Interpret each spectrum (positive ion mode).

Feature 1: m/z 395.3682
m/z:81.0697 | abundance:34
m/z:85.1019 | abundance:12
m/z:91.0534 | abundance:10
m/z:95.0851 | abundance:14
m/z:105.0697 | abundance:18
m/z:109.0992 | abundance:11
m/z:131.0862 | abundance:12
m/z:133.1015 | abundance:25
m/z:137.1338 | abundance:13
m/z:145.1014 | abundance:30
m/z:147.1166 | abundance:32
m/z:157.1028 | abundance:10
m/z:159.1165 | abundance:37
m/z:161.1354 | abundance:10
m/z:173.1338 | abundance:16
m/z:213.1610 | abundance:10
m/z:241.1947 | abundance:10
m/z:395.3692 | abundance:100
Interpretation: Tentative composition C29H47+. RT 8.1 min.
Structure candidates, most likely first: 0.19 Ikshusterol, CCC(CCC(C)C1CCC2C3C(O)C=C4CC(O)CCC4(C)C3CCC12C)C(C)C as [M+H-2H2O]+; 0.04 Stigmast-4-ene-3,6-diol, CCC(CCC(C)C1CCC2C3CC(O)C4=CC(O)CCC4(C)C3CCC12C)C(C)C as [M+H-2H2O]+; 0.04 CCC(CCC(C)C1CCC2C3C=CC4=CC=CCC4(C)C3CCC12C)C(C)C as [M+H]+; 0.73 none of these
Annotated peaks: 395.3692 C29H47+ (precursor); 241.1947 C18H25+; 159.1165 C12H15+; 147.1166 C11H15+; 145.1014 C11H13+; 133.1015 C10H13+; 131.0862 C10H11+; 105.0697 C8H9+; 95.0851 C7H11+; 91.0534 C7H7+; 85.1019 C6H13+; 81.0697 C6H9+

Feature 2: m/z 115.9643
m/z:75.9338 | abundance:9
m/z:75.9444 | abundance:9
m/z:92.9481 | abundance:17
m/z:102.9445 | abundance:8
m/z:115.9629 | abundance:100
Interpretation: Reads as inorganic or metal-containing ion. RT 8.1 min.

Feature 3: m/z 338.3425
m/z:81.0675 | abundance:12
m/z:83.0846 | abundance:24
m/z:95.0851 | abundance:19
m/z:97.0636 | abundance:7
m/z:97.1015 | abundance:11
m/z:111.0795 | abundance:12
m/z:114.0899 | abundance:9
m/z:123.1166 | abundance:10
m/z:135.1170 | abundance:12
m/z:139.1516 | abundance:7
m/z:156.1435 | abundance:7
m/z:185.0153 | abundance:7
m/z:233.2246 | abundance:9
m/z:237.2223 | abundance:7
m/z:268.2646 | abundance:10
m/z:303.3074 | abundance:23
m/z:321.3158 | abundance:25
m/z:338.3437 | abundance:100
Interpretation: Likely the lipid FA 22:1 amide (C22H43NO, [M+H]+). RT 8.1 min.

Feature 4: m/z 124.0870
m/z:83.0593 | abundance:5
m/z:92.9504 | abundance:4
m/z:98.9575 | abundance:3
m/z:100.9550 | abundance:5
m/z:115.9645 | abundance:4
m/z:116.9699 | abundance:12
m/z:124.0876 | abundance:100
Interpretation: Ion formula C6H10N3+; adduct and structure open. A better scan would help confirm this. RT 8.1 min.

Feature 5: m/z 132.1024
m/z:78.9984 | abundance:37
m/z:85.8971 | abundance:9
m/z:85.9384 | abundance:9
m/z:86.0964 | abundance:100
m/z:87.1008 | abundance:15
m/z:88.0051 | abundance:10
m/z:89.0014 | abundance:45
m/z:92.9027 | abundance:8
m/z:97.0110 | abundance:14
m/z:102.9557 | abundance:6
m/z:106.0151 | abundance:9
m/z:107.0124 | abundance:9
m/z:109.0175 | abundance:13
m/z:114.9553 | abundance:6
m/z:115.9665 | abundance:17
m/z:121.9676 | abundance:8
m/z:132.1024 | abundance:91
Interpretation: Ion formula C6H14NO2+; adduct and structure open. A better scan would help confirm this. RT 8.2 min.

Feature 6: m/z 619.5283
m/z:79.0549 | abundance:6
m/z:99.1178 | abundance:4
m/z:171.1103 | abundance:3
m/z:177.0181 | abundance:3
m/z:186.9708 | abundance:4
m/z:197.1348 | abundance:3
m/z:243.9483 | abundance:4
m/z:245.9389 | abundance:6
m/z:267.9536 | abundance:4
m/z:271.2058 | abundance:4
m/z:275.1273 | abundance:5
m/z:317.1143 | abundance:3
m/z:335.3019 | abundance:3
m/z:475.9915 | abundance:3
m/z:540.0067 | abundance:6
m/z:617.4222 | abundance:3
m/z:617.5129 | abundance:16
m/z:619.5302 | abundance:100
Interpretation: Fragments with one fitting formula: 79.0549 C6H7+. No confident formula. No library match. RT 8.2 min.

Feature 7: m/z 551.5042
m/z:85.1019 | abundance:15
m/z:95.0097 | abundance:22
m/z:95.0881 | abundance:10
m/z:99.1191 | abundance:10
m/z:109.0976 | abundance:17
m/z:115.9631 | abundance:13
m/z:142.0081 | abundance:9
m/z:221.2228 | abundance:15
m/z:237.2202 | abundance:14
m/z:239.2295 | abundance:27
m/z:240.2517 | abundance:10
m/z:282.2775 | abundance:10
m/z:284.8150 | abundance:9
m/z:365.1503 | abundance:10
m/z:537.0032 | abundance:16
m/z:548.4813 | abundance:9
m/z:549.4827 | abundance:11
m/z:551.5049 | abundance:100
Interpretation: Tentative composition C35H67O4+. A better scan would help confirm this. Some main peaks are unassigned, so the spectrum may be mixed. RT 8.2 min.

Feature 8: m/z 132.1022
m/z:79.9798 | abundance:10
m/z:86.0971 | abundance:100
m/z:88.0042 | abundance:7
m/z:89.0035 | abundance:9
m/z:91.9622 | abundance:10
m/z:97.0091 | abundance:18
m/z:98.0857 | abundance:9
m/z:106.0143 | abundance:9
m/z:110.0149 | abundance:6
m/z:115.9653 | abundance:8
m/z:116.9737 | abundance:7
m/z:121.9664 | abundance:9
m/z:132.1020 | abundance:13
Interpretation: C6H14NO2+; most likely C6H13NO2 as [M+H]+. No structure assigned. RT 8.2 min.
Structure candidates for C6H13NO2 [M+H]+, most likely first: 0.29 Leucine, CC(C)CC(N)C(=O)O; 0.04 Isoleucine, CCC(C)C(N)C(=O)O; 0.67 none of these
Annotated peaks: 132.1020 C6H14NO2+ (precursor); 86.0971 C5H12N+ (CH2O2 lost)

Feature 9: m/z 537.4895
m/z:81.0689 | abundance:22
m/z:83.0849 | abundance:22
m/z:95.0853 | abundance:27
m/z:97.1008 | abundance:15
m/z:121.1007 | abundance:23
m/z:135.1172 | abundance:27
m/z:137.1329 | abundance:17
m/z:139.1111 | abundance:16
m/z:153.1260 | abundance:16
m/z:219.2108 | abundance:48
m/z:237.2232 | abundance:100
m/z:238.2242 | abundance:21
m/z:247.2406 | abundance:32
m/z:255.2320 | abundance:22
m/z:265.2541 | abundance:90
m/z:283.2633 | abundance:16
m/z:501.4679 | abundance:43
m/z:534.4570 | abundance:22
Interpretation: Ion formula C34H65O4+; adduct and structure open. RT 8.2 min.
Annotated peaks: 501.4679 C34H61O2+ (2 H2O lost); 283.2633 C18H35O2+; 265.2541 C18H33O+; 255.2320 C16H31O2+; 219.2108 C16H27+; 139.1111 C9H15O+; 137.1329 C10H17+; 135.1172 C10H15+; 121.1007 C9H13+; 97.1008 C7H13+; 95.0853 C7H11+; 83.0849 C6H11+

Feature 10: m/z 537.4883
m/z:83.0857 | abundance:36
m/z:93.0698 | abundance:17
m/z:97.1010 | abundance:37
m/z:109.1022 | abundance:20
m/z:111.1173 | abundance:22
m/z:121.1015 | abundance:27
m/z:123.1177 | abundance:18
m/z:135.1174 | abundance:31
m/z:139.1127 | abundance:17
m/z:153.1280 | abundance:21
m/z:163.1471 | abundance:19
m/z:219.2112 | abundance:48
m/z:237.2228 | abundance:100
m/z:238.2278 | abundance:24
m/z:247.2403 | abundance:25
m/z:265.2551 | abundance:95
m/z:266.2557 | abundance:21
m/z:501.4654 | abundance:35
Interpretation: Ion formula C34H65O4+; adduct and structure open. RT 8.2 min.

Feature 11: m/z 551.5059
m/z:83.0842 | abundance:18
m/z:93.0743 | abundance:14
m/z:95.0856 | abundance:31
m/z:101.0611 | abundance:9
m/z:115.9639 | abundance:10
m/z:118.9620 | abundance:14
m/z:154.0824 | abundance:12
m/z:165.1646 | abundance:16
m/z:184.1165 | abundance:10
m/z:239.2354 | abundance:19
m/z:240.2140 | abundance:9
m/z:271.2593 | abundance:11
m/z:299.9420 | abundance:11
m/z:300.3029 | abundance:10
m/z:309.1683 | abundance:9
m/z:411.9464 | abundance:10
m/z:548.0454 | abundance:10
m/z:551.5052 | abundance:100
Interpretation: Tentative composition C35H67O4+. A better scan would help confirm this. RT 8.3 min.

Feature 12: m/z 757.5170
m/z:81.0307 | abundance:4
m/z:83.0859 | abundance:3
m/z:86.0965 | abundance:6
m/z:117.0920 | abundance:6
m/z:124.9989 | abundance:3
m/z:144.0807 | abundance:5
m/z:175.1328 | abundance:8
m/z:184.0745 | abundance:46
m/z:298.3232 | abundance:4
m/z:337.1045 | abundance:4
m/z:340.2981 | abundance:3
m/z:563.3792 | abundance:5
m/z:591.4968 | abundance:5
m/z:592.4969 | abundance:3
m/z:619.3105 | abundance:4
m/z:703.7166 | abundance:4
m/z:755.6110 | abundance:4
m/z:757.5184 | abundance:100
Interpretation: Fragments with one fitting formula: 144.0807 C10H10N+, 86.0965 C5H12N+, 83.0859 C6H11+. No confident formula. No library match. RT 8.3 min.

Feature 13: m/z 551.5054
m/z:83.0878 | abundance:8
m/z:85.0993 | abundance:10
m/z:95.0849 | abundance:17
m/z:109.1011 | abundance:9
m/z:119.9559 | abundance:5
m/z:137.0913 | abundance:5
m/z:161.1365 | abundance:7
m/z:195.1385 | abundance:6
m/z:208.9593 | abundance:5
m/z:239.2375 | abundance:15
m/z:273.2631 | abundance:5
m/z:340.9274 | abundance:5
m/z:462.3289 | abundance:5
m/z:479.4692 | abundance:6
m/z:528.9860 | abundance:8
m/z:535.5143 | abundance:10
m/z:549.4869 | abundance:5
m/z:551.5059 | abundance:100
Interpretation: Ion formula C35H67O4+; adduct and structure open. RT 8.3 min.

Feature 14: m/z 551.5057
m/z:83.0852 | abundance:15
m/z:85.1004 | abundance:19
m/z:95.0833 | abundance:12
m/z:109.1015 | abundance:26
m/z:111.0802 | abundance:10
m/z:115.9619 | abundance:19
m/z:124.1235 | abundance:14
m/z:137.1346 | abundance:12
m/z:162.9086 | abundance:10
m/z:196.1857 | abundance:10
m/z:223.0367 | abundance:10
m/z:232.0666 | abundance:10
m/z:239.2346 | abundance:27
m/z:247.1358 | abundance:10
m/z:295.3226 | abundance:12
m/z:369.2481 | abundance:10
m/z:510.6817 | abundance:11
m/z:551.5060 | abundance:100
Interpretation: Tentative composition C35H67O4+. RT 8.3 min.

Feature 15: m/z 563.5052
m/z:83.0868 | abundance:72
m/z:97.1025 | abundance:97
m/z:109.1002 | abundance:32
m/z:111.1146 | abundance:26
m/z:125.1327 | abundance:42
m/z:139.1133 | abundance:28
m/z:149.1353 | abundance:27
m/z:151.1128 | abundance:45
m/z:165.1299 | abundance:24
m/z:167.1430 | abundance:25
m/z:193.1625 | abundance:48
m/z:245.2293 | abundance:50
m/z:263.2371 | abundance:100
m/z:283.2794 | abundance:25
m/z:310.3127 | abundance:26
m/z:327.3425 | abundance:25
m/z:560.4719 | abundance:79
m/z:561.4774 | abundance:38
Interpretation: Tentative composition C36H67O4+. Some main peaks are unassigned, so the spectrum may be mixed. RT 8.3 min.

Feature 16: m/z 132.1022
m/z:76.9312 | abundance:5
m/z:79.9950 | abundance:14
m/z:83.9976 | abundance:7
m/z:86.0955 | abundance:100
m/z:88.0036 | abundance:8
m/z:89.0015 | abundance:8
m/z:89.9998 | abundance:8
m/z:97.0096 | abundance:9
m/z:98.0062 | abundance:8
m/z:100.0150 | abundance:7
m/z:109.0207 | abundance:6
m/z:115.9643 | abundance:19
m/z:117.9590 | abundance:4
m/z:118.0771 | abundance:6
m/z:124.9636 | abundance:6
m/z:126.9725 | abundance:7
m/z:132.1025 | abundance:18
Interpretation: Ion formula C6H14NO2+; adduct and structure open. A better scan would help confirm this. RT 8.4 min.

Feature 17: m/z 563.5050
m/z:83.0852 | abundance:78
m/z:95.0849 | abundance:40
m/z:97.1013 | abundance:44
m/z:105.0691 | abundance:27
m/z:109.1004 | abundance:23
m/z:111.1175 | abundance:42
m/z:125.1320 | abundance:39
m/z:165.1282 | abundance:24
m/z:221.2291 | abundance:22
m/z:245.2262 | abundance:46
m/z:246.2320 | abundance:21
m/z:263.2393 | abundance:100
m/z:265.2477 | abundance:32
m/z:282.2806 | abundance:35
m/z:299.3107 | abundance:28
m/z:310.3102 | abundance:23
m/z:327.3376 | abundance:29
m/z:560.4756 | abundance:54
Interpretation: Tentative composition C36H67O4+. A better scan would help confirm this. RT 8.4 min.

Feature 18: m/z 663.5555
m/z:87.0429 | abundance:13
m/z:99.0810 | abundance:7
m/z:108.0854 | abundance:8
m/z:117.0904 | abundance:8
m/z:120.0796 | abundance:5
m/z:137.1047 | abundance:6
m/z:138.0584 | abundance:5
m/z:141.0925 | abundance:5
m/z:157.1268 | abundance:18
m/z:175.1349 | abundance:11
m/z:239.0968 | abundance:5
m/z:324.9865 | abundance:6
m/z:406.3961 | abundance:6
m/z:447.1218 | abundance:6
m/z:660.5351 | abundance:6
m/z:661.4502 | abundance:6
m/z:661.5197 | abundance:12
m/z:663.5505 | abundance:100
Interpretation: Fragments with one fitting formula: 99.0810 C6H11O+. No confident formula. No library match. RT 8.4 min.

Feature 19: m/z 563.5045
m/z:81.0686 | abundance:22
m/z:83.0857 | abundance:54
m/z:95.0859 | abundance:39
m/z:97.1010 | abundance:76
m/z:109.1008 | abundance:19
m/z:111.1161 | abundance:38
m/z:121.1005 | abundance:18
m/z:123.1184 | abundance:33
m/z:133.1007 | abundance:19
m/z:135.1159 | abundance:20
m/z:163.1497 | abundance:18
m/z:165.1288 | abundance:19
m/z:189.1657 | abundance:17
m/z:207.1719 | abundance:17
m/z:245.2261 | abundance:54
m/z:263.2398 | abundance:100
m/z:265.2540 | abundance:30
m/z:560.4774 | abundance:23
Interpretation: Tentative composition C36H67O4+. A better scan would help confirm this. RT 8.4 min.

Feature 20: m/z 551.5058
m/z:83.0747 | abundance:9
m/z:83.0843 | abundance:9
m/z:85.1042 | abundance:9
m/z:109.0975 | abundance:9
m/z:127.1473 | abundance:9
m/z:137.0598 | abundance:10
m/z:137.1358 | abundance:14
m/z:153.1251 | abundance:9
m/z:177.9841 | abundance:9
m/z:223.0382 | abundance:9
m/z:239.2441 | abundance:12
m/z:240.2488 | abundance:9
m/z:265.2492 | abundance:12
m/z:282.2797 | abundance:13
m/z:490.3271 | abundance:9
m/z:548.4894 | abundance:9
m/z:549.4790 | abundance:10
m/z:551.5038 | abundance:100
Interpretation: Tentative composition C35H67O4+. A better scan would help confirm this. RT 8.4 min.

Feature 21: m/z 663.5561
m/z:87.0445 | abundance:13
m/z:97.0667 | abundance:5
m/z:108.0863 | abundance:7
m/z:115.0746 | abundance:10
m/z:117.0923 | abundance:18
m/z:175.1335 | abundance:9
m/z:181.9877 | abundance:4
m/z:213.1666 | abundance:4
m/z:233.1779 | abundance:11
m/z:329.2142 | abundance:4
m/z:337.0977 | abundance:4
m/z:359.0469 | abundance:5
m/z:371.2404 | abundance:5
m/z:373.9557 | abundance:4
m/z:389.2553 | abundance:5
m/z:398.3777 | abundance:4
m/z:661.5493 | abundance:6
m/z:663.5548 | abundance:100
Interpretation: Fragments with one fitting formula: 87.0445 C4H7O2+. No confident formula. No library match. RT 8.4 min.

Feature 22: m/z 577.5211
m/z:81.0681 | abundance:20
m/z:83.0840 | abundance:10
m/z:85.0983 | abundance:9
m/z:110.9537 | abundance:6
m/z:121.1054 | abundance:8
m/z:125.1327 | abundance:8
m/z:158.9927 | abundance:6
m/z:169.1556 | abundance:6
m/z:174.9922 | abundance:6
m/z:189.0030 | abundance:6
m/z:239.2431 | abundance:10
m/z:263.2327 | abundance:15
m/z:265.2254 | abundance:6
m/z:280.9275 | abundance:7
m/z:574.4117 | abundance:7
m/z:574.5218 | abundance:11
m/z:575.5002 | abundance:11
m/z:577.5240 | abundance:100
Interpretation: Fragments with one fitting formula: 125.1327 C9H17+. No confident formula. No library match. RT 8.4 min.

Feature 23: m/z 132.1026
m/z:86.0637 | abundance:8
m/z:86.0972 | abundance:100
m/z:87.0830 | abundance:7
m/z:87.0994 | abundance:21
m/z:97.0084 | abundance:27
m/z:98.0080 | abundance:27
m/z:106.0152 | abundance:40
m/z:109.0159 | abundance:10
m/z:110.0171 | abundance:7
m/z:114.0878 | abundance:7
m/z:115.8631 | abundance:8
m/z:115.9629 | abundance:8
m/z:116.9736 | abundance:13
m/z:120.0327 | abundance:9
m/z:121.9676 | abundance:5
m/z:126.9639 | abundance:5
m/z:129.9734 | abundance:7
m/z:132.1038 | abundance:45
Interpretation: Ion formula C6H14NO2+; adduct and structure open. A better scan would help confirm this. RT 8.4 min.

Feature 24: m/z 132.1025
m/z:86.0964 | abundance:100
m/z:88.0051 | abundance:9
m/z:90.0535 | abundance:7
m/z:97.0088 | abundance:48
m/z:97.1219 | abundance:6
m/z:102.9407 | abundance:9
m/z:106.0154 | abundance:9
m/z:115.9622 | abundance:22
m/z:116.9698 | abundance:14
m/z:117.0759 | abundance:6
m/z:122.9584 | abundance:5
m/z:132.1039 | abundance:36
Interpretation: [M+H]+ of C6H13NO2; a weak lead is Leucine, CC(C)CC(N)C(=O)O or something close to it. RT 8.4 min.
Structure candidates for C6H13NO2 [M+H]+, most likely first: 0.51 Leucine, CC(C)CC(N)C(=O)O; 0.07 Isoleucine, CCC(C)C(N)C(=O)O; 0.42 none of these
Annotated peaks: 86.0964 C5H12N+ (CH2O2 lost)

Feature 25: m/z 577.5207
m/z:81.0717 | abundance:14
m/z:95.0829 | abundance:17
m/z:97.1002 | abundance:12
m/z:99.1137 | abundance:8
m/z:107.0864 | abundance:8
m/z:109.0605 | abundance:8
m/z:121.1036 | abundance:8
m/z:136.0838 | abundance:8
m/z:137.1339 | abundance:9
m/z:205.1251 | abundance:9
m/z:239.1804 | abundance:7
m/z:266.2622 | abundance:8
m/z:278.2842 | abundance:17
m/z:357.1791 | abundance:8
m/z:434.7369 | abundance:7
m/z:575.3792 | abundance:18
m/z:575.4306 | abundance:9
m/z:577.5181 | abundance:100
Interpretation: Tentative composition C37H69O4+. RT 8.4 min.

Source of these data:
Sample origin: Homo sapiens
Mass spectrometer: maXis
Preparation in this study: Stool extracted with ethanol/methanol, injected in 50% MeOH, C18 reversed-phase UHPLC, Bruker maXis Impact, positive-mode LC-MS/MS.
Sample metadata: extract: ethanol extraction; material: stool; recent antibiotic use: <6 months
Study: CMI - UVA Fecal Metabolomics 10.11.2018
Tags: CMI, GNPS, Fecal, Metabolomics
Repository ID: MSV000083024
